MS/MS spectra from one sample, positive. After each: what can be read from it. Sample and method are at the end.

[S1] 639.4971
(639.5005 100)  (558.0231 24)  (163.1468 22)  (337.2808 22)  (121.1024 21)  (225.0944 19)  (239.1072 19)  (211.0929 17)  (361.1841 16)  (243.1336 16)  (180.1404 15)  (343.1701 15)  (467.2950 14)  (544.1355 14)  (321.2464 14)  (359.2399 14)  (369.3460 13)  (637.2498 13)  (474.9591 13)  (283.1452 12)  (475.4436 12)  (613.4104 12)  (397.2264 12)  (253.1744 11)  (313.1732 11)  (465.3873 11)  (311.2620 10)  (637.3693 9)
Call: Tentative composition C39H68NaO5+. Retention 10.2 min.

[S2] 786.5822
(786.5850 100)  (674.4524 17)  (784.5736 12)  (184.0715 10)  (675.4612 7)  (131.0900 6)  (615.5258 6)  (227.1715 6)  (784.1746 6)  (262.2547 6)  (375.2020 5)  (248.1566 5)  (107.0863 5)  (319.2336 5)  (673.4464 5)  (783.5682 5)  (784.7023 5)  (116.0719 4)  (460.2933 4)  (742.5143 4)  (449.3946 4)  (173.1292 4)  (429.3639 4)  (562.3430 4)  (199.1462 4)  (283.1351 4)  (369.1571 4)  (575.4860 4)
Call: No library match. No confident formula. Fragments with one fitting formula: 116.0719 C5H10NO2+, 107.0863 C8H11+. Retention 10.0 min.

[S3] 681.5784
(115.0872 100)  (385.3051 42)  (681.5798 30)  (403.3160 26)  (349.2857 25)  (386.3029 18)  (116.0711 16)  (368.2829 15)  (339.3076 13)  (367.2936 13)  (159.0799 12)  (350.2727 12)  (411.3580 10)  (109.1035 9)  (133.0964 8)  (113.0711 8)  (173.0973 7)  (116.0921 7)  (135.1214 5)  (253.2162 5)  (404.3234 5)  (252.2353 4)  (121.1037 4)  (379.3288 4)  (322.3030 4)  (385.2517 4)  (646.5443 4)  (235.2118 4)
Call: Tentative composition C40H77N2O6+. Retention 10.9 min.
Peak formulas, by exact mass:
  681.5798 precursor
  411.3580 C24H47N2O3+
  403.3160 C21H43N2O5+
  385.3051 C21H41N2O4+
  379.3288 C23H43N2O2+
  367.2936 C21H39N2O3+
  253.2162 C16H29O2+
  173.0973 C12H13O+
  159.0799 C11H11O+
  133.0964 C5H13N2O2+
  116.0711 C5H10NO2+
  115.0872 C5H11N2O+
  113.0711 C5H9N2O+
Ranked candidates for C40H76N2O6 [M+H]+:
  CCCCCCCCCCCCCC(CC(=O)NC(CCCN)C(=O)O)OC(=O)C(O)CCCCCCCCC1CC1CCCCCC (29%)
  CCCCCCCCCCCCCC(CC(=O)NC(CCCN)C(=O)O)OC(=O)CC(O)CCCCCCCC1CC1CCCCCC (7%)
  none of these (64%)

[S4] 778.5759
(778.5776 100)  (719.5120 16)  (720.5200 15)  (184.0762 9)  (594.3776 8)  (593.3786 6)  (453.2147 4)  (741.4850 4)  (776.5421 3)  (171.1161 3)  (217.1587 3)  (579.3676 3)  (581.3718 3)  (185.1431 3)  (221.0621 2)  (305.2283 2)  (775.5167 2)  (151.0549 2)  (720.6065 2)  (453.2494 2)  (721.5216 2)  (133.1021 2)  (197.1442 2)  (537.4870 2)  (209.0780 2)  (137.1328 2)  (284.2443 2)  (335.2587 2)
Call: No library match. No confident formula. Fragments with one fitting formula: 137.1328 C10H17+, 133.1021 C10H13+. Retention 9.3 min.

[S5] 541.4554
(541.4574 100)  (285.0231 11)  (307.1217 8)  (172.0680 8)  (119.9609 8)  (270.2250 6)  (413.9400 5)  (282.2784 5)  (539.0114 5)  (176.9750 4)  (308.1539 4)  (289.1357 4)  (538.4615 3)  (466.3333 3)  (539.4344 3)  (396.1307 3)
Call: Tentative composition C34H62NaO3+. Another ion of the same compound would help confirm this. Retention 10.1 min.

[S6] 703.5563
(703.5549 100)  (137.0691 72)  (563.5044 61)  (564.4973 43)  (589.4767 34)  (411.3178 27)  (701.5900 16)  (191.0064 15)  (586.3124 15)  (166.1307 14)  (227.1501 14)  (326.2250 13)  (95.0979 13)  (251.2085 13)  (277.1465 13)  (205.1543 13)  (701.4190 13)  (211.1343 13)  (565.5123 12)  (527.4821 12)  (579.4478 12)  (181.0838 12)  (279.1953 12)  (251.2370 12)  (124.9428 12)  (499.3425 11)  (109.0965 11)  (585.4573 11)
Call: Tentative composition C40H76N2NaO6+. Another ion of the same compound would help confirm this. Retention 10.0 min.
Peak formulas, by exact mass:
  703.5549 precursor
  589.4767 C35H66NaO5+ (C5H10N2O lost)
  585.4573 C34H62N2NaO4+ (C6H14O2 lost)
  411.3178 C21H44N2NaO4+
  251.2370 C17H31O+
  251.2085 C13H28N2NaO+
  227.1501 C13H20N2Na+
  211.1343 C12H19O3+
  205.1543 C9H21N2O3+
  181.0838 C8H14NaO3+
  137.0691 C5H10N2NaO+

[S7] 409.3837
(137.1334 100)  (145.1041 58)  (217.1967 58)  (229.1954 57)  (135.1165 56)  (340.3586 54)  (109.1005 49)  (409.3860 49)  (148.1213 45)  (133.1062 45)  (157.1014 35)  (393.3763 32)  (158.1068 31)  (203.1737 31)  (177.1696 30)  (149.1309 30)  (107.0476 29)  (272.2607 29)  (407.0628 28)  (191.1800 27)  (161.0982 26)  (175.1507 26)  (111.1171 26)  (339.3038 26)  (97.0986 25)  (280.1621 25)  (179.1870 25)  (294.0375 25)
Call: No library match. No confident formula. Fragments with one fitting formula: 157.1014 C12H13+, 137.1334 C10H17+, 135.1165 C10H15+, 111.1171 C8H15+. Retention 9.8 min.

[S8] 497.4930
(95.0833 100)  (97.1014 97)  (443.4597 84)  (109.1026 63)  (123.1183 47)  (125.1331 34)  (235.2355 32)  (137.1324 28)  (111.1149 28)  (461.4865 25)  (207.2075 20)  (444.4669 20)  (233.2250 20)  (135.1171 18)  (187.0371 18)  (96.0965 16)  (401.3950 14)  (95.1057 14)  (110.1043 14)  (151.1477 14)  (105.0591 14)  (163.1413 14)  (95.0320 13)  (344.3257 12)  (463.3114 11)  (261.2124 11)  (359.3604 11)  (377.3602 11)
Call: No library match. No confident formula. Mass differences fit 3 H2O to 443.4597. Fragments with one fitting formula: 151.1477 C11H19+, 137.1324 C10H17+, 135.1171 C10H15+, 125.1331 C9H17+, 97.1014 C7H13+. Retention 9.2 min.

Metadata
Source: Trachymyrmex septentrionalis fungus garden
Instrument: maXis
Extract: dichloromethane-methanol 2:1
Latitude and longitude as deposited: 35.86 N, 78.76 W
Material: fungus garden
Method: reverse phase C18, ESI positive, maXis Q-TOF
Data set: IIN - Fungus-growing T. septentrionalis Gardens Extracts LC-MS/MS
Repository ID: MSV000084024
